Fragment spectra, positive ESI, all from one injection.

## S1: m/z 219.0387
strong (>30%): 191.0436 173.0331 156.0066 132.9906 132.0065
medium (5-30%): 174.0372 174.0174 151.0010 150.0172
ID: Mass differences fit CO to 191.0436, CH3NO to 174.0174, CH2O2 to 173.0331. Formula: undetermined. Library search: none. Observed at 4.1 min.

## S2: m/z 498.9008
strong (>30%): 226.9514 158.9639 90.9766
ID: Likely salt cluster ion: C7H3O10F6Na6+. Observed at 4.5 min.

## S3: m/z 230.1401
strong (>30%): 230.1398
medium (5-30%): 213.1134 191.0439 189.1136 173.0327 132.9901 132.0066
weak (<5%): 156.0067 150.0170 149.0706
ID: Composition C12H16N5+; not identified further. A better scan would help confirm this. Observed at 4.2 min.

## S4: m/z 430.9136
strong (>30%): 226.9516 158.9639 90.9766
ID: Likely salt cluster ion: C6H6O12Na7+. Observed at 4.5 min.

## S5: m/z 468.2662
strong (>30%): 163.1077 [C6H15N2O3+ (piece *OC1OC(CN)C(O)CC1N)] 145.0970 [C6H13N2O2+ (piece *C1OC(CN)C(O)CC1N)]
medium (5-30%): 324.1752 [C12H26N3O7+ (piece *OC1C(N)CC(N)C(OC2OC(CO)C(O)C(N)C2O)C1O)] 205.1183 [C8H17N2O4+] 187.1077 [C8H15N2O3+] 162.0762 [C6H12NO4+ (piece *C1OC(CO)C(O)C(N)C1O)] 110.0604 [C6H8NO+] 98.0601 [C5H8NO+]
weak (<5%): 164.1115
ID: Likely Tobramycin, NCC1OC(OC2C(N)CC(N)C(OC3OC(CO)C(O)C(N)C3O)C2O)C(N)CC1O (C18H37N5O9, [M+H]+). Likely class: Organooxygen compounds. Observed at 4.3 min.
Possible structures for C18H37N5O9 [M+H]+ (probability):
Tobramycin, NCC1OC(OC2C(N)CC(N)C(OC3OC(CO)C(O)C(N)C3O)C2O)C(N)CC1O (88%)
other (12%)

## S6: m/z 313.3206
strong (>30%): 313.3204 [precursor] 268.2631 [C17H34NO+ (C2H7N lost)]
medium (5-30%): 269.2667
weak (<5%): 268.2889
ID: [M+H]+ of C19H40N2O; probably N-[3-(dimethylamino)propyl]tetradecanamide, CCCCCCCCCCCCCC(=O)NCCCN(C)C or a near isomer. Observed at 3.9 min.
Possible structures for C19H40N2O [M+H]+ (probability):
N-[3-(dimethylamino)propyl]tetradecanamide, CCCCCCCCCCCCCC(=O)NCCCN(C)C (81%)
other (19%)

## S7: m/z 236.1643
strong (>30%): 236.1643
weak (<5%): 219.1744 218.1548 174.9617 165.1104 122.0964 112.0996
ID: Composition C14H22NO2+; not identified further. Observed at 4.2 min.

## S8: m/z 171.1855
strong (>30%): 100.1120 [C6H14N+ (C4H9N lost)]
medium (5-30%): 171.1849 [precursor] 101.1152 89.0709
weak (<5%): 142.1460
ID: Ion C10H23N2+, likely [M+H]+ of C10H22N2; structure open. Observed at 4.2 min.

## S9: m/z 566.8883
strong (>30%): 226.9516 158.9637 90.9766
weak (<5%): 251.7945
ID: Likely inorganic or metal-containing ion. Observed at 4.5 min.

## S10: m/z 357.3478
strong (>30%): 296.2939 [C19H38NO+ (C2H7NO lost)]
medium (5-30%): 357.3478 [precursor] 297.2978
ID: Ion C21H45N2O2+, likely [M+H]+ of C21H44N2O2; structure open. Observed at 4.1 min.
Possible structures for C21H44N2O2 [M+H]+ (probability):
3-(hexadecanoylamino)-N,N-dimethylpropan-1-amine oxide, CCCCCCCCCCCCCCCC(=O)NCCC[N+](C)(C)[O-] (13%)
N-[2-(2-hydroxyethylamino)ethyl]heptadecanamide, CCCCCCCCCCCCCCCCC(=O)NCCNCCO (6%)
N-[3-(2-hydroxyethylamino)propyl]hexadecanamide, CCCCCCCCCCCCCCCC(=O)NCCCNCCO (6%)
other (75%)

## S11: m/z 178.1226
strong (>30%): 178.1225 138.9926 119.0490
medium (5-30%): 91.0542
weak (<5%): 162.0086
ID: Ion formula probably C11H16NO+. Some main peaks are unassigned, so the spectrum may be mixed. Observed at 4.2 min.

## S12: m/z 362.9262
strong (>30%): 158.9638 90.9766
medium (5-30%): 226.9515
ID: Likely salt cluster ion: C5H5O10Na6+. Observed at 4.5 min.

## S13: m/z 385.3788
strong (>30%): 325.3282 324.3254 [C21H42NO+ (C2H7NO lost)]
medium (5-30%): 385.3780 [precursor]
ID: Ion C23H49N2O2+, likely [M+H]+ of C23H48N2O2; structure open. Observed at 3.9 min.
Possible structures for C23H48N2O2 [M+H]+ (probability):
N,N-dimethyl-3-(octadecanoylamino)propan-1-amine oxide, CCCCCCCCCCCCCCCCCC(=O)NCCC[N+](C)(C)[O-] (26%)
N-[2-(2-hydroxyethylamino)ethyl]nonadecanamide, CCCCCCCCCCCCCCCCCCC(=O)NCCNCCO (6%)
CC(C)CCCCCCCCCCCCCCC(=O)NCCC[N+](C)(C)[O-] (5%)
other (63%)

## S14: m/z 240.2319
strong (>30%): 240.2317 [precursor]
medium (5-30%): 100.1120 [C6H14N+ (C9H16O lost)]
weak (<5%): 109.1012 [C8H13+ (C7H17NO lost)] 95.0853 [C7H11+ (C8H19NO lost)] 82.9887
ID: Ion C15H30NO+, likely [M+H]+ of C15H29NO; structure open. Observed at 4.3 min.

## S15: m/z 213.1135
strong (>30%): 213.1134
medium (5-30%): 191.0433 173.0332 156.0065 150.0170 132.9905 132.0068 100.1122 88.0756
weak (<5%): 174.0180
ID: Likely inorganic or metal-containing ion. A better scan would help confirm this. Observed at 4.1 min.

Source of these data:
Instrument: Q Exactive
Run type: blank
Method: HILIC positive DDA Q Exactive
Dataset: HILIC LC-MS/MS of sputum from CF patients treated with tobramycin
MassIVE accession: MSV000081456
